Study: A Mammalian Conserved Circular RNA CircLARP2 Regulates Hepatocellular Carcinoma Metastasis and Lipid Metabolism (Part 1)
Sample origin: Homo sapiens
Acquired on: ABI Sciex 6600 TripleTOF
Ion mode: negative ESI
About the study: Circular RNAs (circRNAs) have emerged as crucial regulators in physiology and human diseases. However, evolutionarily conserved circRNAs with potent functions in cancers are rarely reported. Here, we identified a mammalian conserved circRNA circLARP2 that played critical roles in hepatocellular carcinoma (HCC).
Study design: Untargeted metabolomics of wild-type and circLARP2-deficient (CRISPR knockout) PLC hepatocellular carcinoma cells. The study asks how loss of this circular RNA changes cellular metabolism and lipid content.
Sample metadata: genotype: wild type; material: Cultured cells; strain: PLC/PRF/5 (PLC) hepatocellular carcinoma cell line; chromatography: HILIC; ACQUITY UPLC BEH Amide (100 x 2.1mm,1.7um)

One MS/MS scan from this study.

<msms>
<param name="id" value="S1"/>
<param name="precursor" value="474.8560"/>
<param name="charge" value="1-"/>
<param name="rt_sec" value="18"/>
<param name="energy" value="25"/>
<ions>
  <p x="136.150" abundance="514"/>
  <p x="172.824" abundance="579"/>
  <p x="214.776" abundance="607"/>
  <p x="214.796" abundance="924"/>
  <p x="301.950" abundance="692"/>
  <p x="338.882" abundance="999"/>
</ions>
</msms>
Likely inorganic or metal-containing ion.
